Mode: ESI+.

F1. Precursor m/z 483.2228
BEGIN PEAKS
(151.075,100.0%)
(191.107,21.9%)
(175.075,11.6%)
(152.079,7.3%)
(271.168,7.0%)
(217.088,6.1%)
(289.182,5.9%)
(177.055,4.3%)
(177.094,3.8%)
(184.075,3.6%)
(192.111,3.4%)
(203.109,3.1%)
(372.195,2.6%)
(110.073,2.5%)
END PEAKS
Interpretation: Likely formula C24H34O10 ([M+H]+, ion C24H35O10+). Estimated probability 0.89. RT = 286 s.
Assigned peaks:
  151.075 C9H11O2+
  175.075 C11H11O2+
  177.055 C10H9O3+
  191.107 C12H15O2+
  271.168 C18H23O2+

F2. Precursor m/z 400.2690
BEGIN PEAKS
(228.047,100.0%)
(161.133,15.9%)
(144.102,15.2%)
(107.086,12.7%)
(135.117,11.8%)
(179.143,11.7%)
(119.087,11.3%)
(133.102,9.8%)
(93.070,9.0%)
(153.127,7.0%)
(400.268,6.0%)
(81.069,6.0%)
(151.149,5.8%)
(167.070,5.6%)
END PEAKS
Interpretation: Tentative composition C21H38NO6+. A better scan would help confirm this. Some main peaks are unassigned, so the spectrum may be mixed. RT = 286 s

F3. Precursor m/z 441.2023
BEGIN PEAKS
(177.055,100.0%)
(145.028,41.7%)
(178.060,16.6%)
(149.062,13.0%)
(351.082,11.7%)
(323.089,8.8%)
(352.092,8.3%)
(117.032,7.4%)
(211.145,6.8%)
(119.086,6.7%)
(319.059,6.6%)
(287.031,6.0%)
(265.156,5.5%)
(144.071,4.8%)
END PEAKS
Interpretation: [M+H]+ of C24H28N2O6; probably Diferuloyl putrescine, COc1cc(C=CC(=O)NCCCCNC(=O)C=Cc2ccc(O)c(OC)c2)ccc1O or a near isomer. Estimated probability 0.74. RT = 293 s.
Assigned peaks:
  117.032 C8H5O+
  119.086 C9H11+
  145.028 C9H5O2+
  177.055 C10H9O3+
  211.145 C11H19N2O2+
  287.031 C13H7N2O6+
  323.089 C19H15O5+
Chance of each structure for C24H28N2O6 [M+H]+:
  45% Diferuloyl putrescine, COc1cc(C=CC(=O)NCCCCNC(=O)C=Cc2ccc(O)c(OC)c2)ccc1O
  55% none of these

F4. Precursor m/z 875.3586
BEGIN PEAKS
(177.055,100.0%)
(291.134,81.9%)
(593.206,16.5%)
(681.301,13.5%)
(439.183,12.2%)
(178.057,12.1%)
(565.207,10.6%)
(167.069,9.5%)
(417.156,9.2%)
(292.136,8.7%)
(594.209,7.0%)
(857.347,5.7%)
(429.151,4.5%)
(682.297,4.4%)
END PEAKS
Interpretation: Tentative composition C46H55N2O15+. Estimated probability 0.53. RT = 294 s.
Assigned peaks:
  177.055 C10H9O3+
  291.134 C15H19N2O4+
  565.207 C31H33O10+
  857.347 C46H53N2O14+ (H2O lost)

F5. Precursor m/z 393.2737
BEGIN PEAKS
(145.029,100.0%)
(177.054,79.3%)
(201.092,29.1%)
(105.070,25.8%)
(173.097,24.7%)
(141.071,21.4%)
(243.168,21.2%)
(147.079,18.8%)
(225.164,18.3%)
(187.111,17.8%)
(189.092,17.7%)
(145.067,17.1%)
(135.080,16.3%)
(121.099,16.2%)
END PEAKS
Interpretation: Low-mass fragments fit 141.071 C11H9+, 105.070 C8H9+. Formula: undetermined. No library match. RT = 293 s

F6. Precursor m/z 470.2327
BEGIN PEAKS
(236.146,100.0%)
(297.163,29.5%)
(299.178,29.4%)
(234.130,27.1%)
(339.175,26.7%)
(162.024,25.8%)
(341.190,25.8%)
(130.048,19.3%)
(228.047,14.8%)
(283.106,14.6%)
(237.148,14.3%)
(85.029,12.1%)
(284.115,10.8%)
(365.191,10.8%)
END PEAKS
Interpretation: Precursor loses C5H7NO3 to 341.190. Low-mass fragments fit 85.029 C4H5O2+. Formula: undetermined. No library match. RT = 287 s

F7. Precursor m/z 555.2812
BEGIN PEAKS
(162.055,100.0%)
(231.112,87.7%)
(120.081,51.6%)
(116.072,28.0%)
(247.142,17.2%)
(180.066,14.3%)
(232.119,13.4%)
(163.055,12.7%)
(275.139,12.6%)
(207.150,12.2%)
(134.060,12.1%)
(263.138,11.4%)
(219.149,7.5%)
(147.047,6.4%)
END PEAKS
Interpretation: Likely formula C29H38N4O7 ([M+H]+, ion C29H39N4O7+). Estimated probability 0.83. RT = 291 s.
Assigned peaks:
  120.081 C8H10N+
  134.060 C8H8NO+
  162.055 C9H8NO2+
  163.055 C13H7+
  180.066 C9H10NO3+
  219.149 C13H19N2O+
  231.112 C13H15N2O2+
  232.119 C10H18NO5+
  263.138 C14H19N2O3+
  275.139 C15H19N2O3+
Chance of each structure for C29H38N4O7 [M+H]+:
  14% CC(C)CC(N)C(=O)NC(C(=O)NC(Cc1ccccc1)C(=O)N1CCCC1C(=O)O)C(O)c1ccc(O)cc1 (in silico)
  3% CC(C)CC(NC(=O)C(N)C(O)c1ccc(O)cc1)C(=O)NC(Cc1ccccc1)C(=O)N1CCCC1C(=O)O (in silico)
  83% none of these

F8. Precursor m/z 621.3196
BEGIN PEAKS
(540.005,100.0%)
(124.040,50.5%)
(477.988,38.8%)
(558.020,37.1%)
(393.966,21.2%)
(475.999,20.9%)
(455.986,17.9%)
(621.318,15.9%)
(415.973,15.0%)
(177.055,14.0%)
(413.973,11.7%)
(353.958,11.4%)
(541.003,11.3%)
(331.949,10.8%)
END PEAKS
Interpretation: Tentative composition C29H45N6O9+. A better scan would help confirm this. Some main peaks are unassigned, so the spectrum may be mixed. RT = 293 s

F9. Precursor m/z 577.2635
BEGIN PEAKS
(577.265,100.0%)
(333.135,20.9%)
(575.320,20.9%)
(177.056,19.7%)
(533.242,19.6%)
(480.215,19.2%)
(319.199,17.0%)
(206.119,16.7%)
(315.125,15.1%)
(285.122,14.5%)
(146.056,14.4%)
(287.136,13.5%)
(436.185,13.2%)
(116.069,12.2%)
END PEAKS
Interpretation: Likely formula C29H38N4O7 ([M+Na]+, ion C29H38N4NaO7+). This ion alone may not settle the call. Estimated probability 0.81. RT = 290 s.
Assigned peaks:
  146.056 C4H8N3O3+
  577.265 C29H38N4NaO7+ precursor

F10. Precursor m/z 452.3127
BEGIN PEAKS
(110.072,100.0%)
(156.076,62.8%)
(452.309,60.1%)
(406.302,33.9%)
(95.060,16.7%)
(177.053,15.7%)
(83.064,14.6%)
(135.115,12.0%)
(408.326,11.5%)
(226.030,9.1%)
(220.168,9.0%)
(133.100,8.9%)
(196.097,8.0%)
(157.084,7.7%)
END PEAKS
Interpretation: The ion is C24H42N3O5+. A better scan would help confirm this. Estimated probability 0.97. RT = 283 s.
Assigned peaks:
  95.060 C5H7N2+
  110.072 C5H8N3+
  156.076 C6H10N3O2+
  177.053 C8H7N3O2+•
  196.097 C10H14NO3+
  220.168 C14H22NO+
  452.309 C24H42N3O5+ precursor
Chance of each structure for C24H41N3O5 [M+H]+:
  11% O=C(O)CCCCCCCCCCCCCCCCC(=O)NC(Cc1cnc[nH]1)C(=O)O (in silico)
  89% none of these

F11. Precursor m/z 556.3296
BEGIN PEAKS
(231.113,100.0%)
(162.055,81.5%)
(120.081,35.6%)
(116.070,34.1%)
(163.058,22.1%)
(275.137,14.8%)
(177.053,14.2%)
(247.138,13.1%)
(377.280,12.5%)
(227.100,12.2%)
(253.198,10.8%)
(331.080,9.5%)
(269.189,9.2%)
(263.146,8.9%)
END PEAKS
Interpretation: Likely formula C29H49NO7S ([M+H]+, ion C29H50NO7S+). Likely class: Steroids and steroid derivatives. A better scan would help confirm this. Estimated probability 0.77. RT = 289 s.
Assigned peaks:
  116.070 C5H10NO2+
  120.081 C8H10N+
  162.055 C9H8NO2+
  247.138 C15H21NS+•
  253.198 C16H29S+
  263.146 C16H23OS+
  269.189 C19H25O+

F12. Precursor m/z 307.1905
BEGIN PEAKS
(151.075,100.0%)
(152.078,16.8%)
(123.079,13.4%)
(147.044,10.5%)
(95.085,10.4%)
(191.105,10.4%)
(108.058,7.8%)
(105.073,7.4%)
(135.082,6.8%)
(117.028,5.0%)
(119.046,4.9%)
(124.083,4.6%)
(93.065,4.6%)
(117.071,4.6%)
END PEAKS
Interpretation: Likely formula C18H26O4 ([M+H]+, ion C18H27O4+). A better scan would help confirm this. Estimated probability 0.74. RT = 286 s.
Assigned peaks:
  95.085 C7H11+
  123.079 C8H11O+
  147.044 C9H7O2+
  151.075 C9H11O2+
  191.105 C12H15O2+
Chance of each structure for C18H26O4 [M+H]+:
  29% 5'-Carboxy-gamma-chromanol, Cc1c(O)cc2c(c1C)OC(C)(CCCC(C)C(=O)O)CC2
  71% none of these

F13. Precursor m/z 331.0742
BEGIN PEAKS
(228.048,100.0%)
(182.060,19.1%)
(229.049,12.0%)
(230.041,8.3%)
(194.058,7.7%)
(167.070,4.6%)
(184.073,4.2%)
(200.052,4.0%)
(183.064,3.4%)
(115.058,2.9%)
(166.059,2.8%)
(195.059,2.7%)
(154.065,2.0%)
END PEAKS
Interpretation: Tentative composition C16H15N2O4S+. Estimated probability 0.64. RT = 295 s.
Assigned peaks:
  167.070 C9H11O3+
  182.060 C12H8NO+
  200.052 C12H10NS+
  228.048 C13H10NOS+

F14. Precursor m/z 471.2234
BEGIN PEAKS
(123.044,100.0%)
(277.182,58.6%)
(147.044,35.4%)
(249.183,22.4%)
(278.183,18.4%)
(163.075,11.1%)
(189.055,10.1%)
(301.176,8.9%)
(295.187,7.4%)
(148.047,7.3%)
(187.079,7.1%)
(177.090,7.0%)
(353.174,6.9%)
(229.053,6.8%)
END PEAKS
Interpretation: Likely formula C23H34O10 ([M+H]+, ion C23H35O10+). Estimated probability 0.71. RT = 294 s.
Assigned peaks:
  123.044 C7H7O2+
  147.044 C9H7O2+
  163.075 C10H11O2+
  177.090 C11H13O2+
  189.055 C11H9O3+
  249.183 C16H25O2+
  353.174 C22H25O4+

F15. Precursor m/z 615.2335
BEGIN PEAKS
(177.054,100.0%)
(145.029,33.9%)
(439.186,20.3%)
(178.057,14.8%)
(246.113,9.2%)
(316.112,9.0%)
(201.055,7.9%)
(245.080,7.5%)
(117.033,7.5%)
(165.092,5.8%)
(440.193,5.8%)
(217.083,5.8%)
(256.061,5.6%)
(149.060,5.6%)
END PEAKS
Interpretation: Tentative composition C34H35N2O9+. Estimated probability 0.66. RT = 291 s.
Assigned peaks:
  117.033 C8H5O+
  145.029 C9H5O2+
  149.060 C9H9O2+
  177.054 C10H9O3+
  201.055 C12H9O3+
  245.080 C14H13O4+
  246.113 C14H16NO3+
  256.061 C14H10NO4+
  316.112 C24H14N+
  439.186 C24H27N2O6+

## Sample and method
Source: Mus musculus
Mass spectrometer: maXis
Preparation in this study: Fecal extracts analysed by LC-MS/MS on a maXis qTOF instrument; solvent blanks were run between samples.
This injection: treatment: antibiotics (ampicillin, vancomycin, neomycin, metronidazole) and bile acid gavage; method: maXis qTOF, LC-MS/MS; material: feces; time: 48 hours
Study: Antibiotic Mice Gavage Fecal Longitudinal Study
